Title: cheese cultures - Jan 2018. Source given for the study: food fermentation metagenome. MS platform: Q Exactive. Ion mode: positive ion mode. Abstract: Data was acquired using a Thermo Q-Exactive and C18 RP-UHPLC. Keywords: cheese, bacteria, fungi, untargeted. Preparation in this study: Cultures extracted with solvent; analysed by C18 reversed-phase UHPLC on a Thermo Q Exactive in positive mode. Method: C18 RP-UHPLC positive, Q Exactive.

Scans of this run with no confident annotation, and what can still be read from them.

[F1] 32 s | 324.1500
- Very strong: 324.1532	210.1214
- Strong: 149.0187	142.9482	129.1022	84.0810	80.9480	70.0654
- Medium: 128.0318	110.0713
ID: Small ions: 129.1022 C6H13N2O+, 110.0713 C5H8N3+, 84.0810 C5H10N+, 70.0654 C4H8N+. Often a marker: 110.0713 (histidine immonium), 84.0810 (lysine or pipecolate immonium), 70.0654 (proline immonium); isomers are possible. Formula: undetermined. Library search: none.

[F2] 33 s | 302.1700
- Very strong: 203.1026 [C8H15N2O4+]	70.0655 [C4H8N+]
- Strong: 201.1234 [C9H17N2O3+]	72.0811 [C4H10N+]
- Medium: 302.1705 [precursor]	197.1283 [C10H17N2O2+]	186.9121	176.0658 [C5H10N3O4+]	169.1336 [C9H17N2O+]	86.0965 [C5H12N+]
ID: Tentatively Val-Pro-Ser, CC(C)C(N)C(=O)N1CCCC1C(=O)NC(CO)C(=O)O or a related isomer (C13H23N3O5, [M+H]+). Class: Polypeptides.
Chance of each structure for C13H23N3O5 [M+H]+: 0.56 Val-Pro-Ser, CC(C)C(N)C(=O)N1CCCC1C(=O)NC(CO)C(=O)O; 0.44 other

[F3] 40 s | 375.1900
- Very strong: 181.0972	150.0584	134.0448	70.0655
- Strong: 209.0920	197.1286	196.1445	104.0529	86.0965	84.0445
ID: Small ions: 86.0965 C5H12N+, 84.0445 C4H6NO+, 70.0655 C4H8N+. Often a marker: 86.0965 (leucine or isoleucine immonium), 84.0445 (glutamate or glutamine fragment), 70.0655 (proline immonium); isomers are possible. Formula: undetermined. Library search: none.

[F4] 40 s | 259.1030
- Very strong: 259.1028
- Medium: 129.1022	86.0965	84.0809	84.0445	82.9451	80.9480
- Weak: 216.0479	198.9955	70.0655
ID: Small ions: 129.1022 C6H13N2O+, 84.0445 C4H6NO+, 70.0655 C4H8N+. Often a marker: 84.0445 (glutamate or glutamine fragment), 70.0655 (proline immonium); isomers are possible. Formula: undetermined. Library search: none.

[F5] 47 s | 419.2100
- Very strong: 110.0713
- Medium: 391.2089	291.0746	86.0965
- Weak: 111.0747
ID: Small ions: 110.0713 C5H8N3+, 86.0965 C5H12N+. Often a marker: 110.0713 (histidine immonium), 86.0965 (leucine or isoleucine immonium); isomers are possible. Formula: undetermined. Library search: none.

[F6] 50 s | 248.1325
- Very strong: 201.1233	86.0965 [C5H12N+]
- Strong: 141.1022	132.1019 [C6H14NO2+]	88.0393 [C3H6NO2+]
- Medium: 212.0917	202.1267	166.0863 [C9H12NO2+]	116.0706 [C5H10NO2+]	72.0810 [C4H10N+]
ID: Ion C11H22NO3S+, likely [M+H]+ of C11H21NO3S; structure open.

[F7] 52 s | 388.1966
- Very strong: 388.1946 [precursor]
- Strong: 291.1424 [C12H20N4NaO3+]	178.0588 [C6H9N3NaO2+]
- Medium: 245.1375 [C11H18N4NaO+]	154.0840 [C6H13NNaO2+]	138.0526 [C5H9NNaO2+]	132.0532 [C5H7N3Na+]	129.1023 [C6H13N2O+]	84.0808 [C5H10N+]	70.0654 [C4H8N+]
ID: Ion formula probably C17H27N5NaO4+. Another ion of the same compound would help confirm this.

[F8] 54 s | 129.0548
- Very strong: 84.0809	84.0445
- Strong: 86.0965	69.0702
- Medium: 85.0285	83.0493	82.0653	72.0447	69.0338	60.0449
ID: Neutral losses: CH2O2 to 83.0493, C2H4O2 to 69.0338. Small ions: 85.0285 C4H5O2+, 84.0445 C4H6NO+, 83.0493 C5H7O+, 72.0447 C3H6NO+, 69.0702 C5H9+, 69.0338 C4H5O+, 60.0449 C2H6NO+. Often a marker: 84.0445 (glutamate or glutamine fragment); isomers are possible. Formula: undetermined. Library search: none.

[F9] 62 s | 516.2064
- Very strong: 516.2060 [precursor]
- Strong: 70.0654 [C4H8N+]
- Medium: 459.1839 [C20H28N4NaO7+]	413.1809	315.2013	302.1351	282.1069 [C10H17N3NaO5+]	147.1129 [C6H15N2O2+]	129.1023 [C6H13N2O+]	84.0809 [C5H10N+]
ID: Ion formula probably C22H31N5NaO8+. Another ion of the same compound would help confirm this.

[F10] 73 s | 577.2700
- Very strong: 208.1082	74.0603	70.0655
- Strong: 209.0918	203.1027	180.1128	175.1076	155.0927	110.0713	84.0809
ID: Small ions: 155.0927 C6H11N4O+, 110.0713 C5H8N3+, 84.0809 C5H10N+, 74.0603 C3H8NO+, 70.0655 C4H8N+. Often a marker: 110.0713 (histidine immonium), 84.0809 (lysine or pipecolate immonium), 70.0655 (proline immonium); isomers are possible. Formula: undetermined. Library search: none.

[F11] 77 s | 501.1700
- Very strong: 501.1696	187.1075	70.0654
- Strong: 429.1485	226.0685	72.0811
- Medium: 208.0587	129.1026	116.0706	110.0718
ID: Small ions: 129.1026 C6H13N2O+, 116.0706 C5H10NO2+, 72.0811 C4H10N+, 70.0654 C4H8N+. Often a marker: 70.0654 (proline immonium); isomers are possible. Formula: undetermined. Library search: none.

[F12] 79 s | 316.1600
- Very strong: 86.0965 [C5H12N+]	84.0445 [C4H6NO+]	70.0654 [C4H8N+]
- Strong: 169.0587 [C5H7N5O2+•]	151.0480	146.0923 [C5H12N3O2+]	129.1023 [C6H13N2O+]	129.0656 [C5H9N2O2+]	101.0709 [C4H9N2O+]	84.0809 [C5H10N+]
ID: Tentatively N2-Acetyl-glutaminyl-glutamamide, CC(=O)NC(CCC(N)=O)C(=O)NC(CCC(N)=O)C(N)=O or a related isomer (C12H21N5O5, [M+H]+).
Chance of each structure for C12H21N5O5 [M+H]+: 0.56 N2-Acetyl-glutaminyl-glutamamide, CC(=O)NC(CCC(N)=O)C(=O)NC(CCC(N)=O)C(N)=O; 0.44 other

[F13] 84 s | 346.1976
- Very strong: 201.1233 [C9H17N2O3+]	183.1128 [C9H15N2O2+]	118.0862 [C5H12NO2+]	72.0811 [C4H10N+]
- Medium: 229.1182 [C10H17N2O4+]	211.1077 [C10H15N2O3+]	156.1020 [C8H14NO2+]	102.0549 [C4H8NO2+]	84.0445 [C4H6NO+]	70.0654 [C4H8N+]
ID: Tentatively Glu-Val-Val, CC(C)C(NC(=O)C(NC(=O)C(N)CCC(=O)O)C(C)C)C(=O)O or a related isomer (C15H27N3O6, [M+H]+). Class: Polypeptides.
Chance of each structure for C15H27N3O6 [M+H]+: 0.60 Glu-Val-Val, CC(C)C(NC(=O)C(NC(=O)C(N)CCC(=O)O)C(C)C)C(=O)O; 0.40 other

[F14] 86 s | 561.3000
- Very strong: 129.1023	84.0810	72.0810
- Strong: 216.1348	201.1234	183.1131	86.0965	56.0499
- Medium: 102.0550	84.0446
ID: Small ions: 129.1023 C6H13N2O+, 102.0550 C4H8NO2+, 86.0965 C5H12N+, 84.0810 C5H10N+, 84.0446 C4H6NO+, 72.0810 C4H10N+, 56.0499 C3H6N+. Often a marker: 86.0965 (leucine or isoleucine immonium), 84.0810 (lysine or pipecolate immonium), 84.0446 (glutamate or glutamine fragment); isomers are possible. Formula: undetermined. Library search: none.

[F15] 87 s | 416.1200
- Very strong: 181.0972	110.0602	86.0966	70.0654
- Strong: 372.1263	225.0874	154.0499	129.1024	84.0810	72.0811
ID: Small ions: 154.0499 C7H8NO3+, 129.1024 C6H13N2O+, 110.0602 C6H8NO+, 86.0966 C5H12N+, 84.0810 C5H10N+, 72.0811 C4H10N+, 70.0654 C4H8N+. Often a marker: 86.0966 (leucine or isoleucine immonium), 84.0810 (lysine or pipecolate immonium), 70.0654 (proline immonium); isomers are possible. Formula candidates: C18H18N5O7+, score 0.22. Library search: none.

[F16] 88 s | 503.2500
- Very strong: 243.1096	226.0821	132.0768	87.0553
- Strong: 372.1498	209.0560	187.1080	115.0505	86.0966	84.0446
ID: Small ions: 115.0505 C4H7N2O2+, 87.0553 C3H7N2O+, 86.0966 C5H12N+, 84.0446 C4H6NO+. Often a marker: 84.0446 (glutamate or glutamine fragment); isomers are possible. Formula candidates: C25H35N4O7+, score 0.19. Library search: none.

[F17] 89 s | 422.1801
- Very strong: 422.1796 [precursor]
- Strong: 275.1113 [C11H16N4NaO3+]	257.1009 [C11H14N4NaO2+]	178.0588 [C6H9N3NaO2+]
- Medium: 138.0527 [C5H9NNaO2+]	129.1021 [C6H13N2O+]	110.0713 [C5H8N3+]	84.0808 [C5H10N+]	72.0812 [C4H10N+]	70.0655 [C4H8N+]
ID: Tentatively NC(Cc1cnc[nH]1)C(=O)N1CCCC1C(=O)NC(Cc1ccccc1)C(=O)O or a related isomer (C20H25N5O4, [M+Na]+). Another ion of the same compound would help confirm this.

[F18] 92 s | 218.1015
- Very strong: 130.0500 [C5H8NO3+]
- Strong: 86.0601 [C4H8NO+]	72.0811 [C4H10N+]	70.0654 [C4H8N+]
- Medium: 200.1282	194.9996	172.9526	148.0606 [C5H10NO4+]	102.0550 [C4H8NO2+]	86.0965 [C5H12N+]
ID: Tentatively 2-(butanoylamino)pentanedioic acid, CCCC(=O)NC(CCC(=O)O)C(=O)O or a related isomer (C9H15NO5, [M+H]+).
Chance of each structure for C9H15NO5 [M+H]+: 0.47 2-(butanoylamino)pentanedioic acid, CCCC(=O)NC(CCC(=O)O)C(=O)O; 0.53 other

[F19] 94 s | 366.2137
- Very strong: 251.1502 [C12H19N4O2+]	223.1554 [C11H19N4O+]	110.0713 [C5H8N3+]
- Strong: 178.1339 [C10H16N3+]	70.0654 [C4H8N+]
- Medium: 366.2139 [precursor]	229.1554 [C11H21N2O3+]	156.0769 [C6H10N3O2+]	138.0660 [C6H8N3O+]	86.0966 [C5H12N+]
ID: Ion C17H28N5O4+, likely [M+H]+ of C17H27N5O4; structure open.
Chance of each structure for C17H27N5O4 [M+H]+: 0.17 CCC(C)C(NC(=O)C(N)Cc1cnc[nH]1)C(=O)N1CCCC1C(=O)O; 0.16 CC(C)CC(NC(=O)C(N)Cc1cnc[nH]1)C(=O)N1CCCC1C(=O)O; 0.67 other

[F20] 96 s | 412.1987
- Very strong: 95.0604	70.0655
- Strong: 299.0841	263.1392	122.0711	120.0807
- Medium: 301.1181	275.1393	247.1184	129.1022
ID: Small ions: 129.1022 C6H13N2O+, 122.0711 C6H8N3+, 120.0807 C8H10N+, 95.0604 C5H7N2+, 70.0655 C4H8N+. Often a marker: 120.0807 (phenylalanine immonium), 70.0655 (proline immonium); isomers are possible. Formula candidates: C21H26N5O4+, score 0.09. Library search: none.

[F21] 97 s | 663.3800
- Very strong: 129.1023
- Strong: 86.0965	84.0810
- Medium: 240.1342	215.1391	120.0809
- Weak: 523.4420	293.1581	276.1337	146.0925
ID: Small ions: 129.1023 C6H13N2O+, 120.0809 C8H10N+, 86.0965 C5H12N+, 84.0810 C5H10N+. Often a marker: 120.0809 (phenylalanine immonium), 86.0965 (leucine or isoleucine immonium), 84.0810 (lysine or pipecolate immonium); isomers are possible. Formula: undetermined. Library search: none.

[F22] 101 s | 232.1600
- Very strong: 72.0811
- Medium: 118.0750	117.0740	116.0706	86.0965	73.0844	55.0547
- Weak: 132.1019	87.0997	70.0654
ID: Small ions: 55.0547 C4H7+. Formula: undetermined. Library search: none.

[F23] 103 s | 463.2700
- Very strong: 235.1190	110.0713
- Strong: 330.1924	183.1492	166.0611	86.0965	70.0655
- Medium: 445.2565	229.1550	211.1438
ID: Small ions: 110.0713 C5H8N3+, 86.0965 C5H12N+, 70.0655 C4H8N+. Often a marker: 110.0713 (histidine immonium), 86.0965 (leucine or isoleucine immonium), 70.0655 (proline immonium); isomers are possible. Formula candidates: C19H39N6O5S+, score 0.45. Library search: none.

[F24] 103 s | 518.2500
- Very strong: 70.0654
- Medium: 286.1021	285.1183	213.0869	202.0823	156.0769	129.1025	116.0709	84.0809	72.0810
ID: Small ions: 156.0769 C6H10N3O2+, 129.1025 C6H13N2O+, 116.0709 C5H10NO2+, 84.0809 C5H10N+, 72.0810 C4H10N+, 70.0654 C4H8N+. Often a marker: 70.0654 (proline immonium); isomers are possible. Formula: undetermined. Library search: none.

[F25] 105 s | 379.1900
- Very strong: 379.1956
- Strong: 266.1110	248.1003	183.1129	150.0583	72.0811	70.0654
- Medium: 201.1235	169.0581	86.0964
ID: Small ions: 86.0964 C5H12N+, 72.0811 C4H10N+, 70.0654 C4H8N+. Often a marker: 86.0964 (leucine or isoleucine immonium), 70.0654 (proline immonium); isomers are possible. Formula: undetermined. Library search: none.

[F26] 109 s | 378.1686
- Very strong: 201.1231 [C9H17N2O3+]	183.1130 [C9H15N2O2+]	150.0585 [C5H12NO2S+]	70.0654 [C4H8N+]
- Strong: 133.0317 [C5H9O2S+]	104.0530 [C4H10NS+]	86.0964 [C5H12N+]	72.0810 [C4H10N+]
- Medium: 266.1105	102.0551 [C4H8NO2+]
ID: Tentatively Glu-Val-Met, CSCCC(NC(=O)C(NC(=O)C(N)CCC(=O)O)C(C)C)C(=O)O or a related isomer (C15H27N3O6S, [M+H]+).
Chance of each structure for C15H27N3O6S [M+H]+: 0.53 Glu-Val-Met, CSCCC(NC(=O)C(NC(=O)C(N)CCC(=O)O)C(C)C)C(=O)O; 0.47 other

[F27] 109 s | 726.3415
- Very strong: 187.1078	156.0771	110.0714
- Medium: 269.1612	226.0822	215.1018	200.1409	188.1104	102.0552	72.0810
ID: Small ions: 110.0714 C5H8N3+, 102.0552 C4H8NO2+, 72.0810 C4H10N+. Often a marker: 110.0714 (histidine immonium); isomers are possible. Formula: undetermined. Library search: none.

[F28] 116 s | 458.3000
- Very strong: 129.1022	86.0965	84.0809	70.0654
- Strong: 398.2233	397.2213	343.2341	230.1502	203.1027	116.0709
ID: Small ions: 129.1022 C6H13N2O+, 116.0709 C5H10NO2+, 86.0965 C5H12N+, 84.0809 C5H10N+, 70.0654 C4H8N+. Often a marker: 86.0965 (leucine or isoleucine immonium), 84.0809 (lysine or pipecolate immonium), 70.0654 (proline immonium); isomers are possible. Formula: undetermined. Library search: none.

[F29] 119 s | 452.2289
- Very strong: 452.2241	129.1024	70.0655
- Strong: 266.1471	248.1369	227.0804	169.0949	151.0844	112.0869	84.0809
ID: Small ions: 129.1024 C6H13N2O+, 112.0869 C5H10N3+, 84.0809 C5H10N+, 70.0655 C4H8N+. Often a marker: 84.0809 (lysine or pipecolate immonium), 70.0655 (proline immonium); isomers are possible. Formula: undetermined. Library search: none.

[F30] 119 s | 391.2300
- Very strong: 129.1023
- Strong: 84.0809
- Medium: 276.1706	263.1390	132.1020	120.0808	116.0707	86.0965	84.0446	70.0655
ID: Formula candidates: C15H31N6O6+, score 0.89. If right, neutral C15H30N6O6, [M+H]+. Assuming C15H31N6O6+: peaks explained: 132.1020 C6H14NO2+, 129.1023 C6H13N2O+, 120.0808 C8H10N+, 116.0707 C5H10NO2+, 86.0965 C5H12N+, 84.0809 C5H10N+, 84.0446 C4H6NO+, 70.0655 C4H8N+. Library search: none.
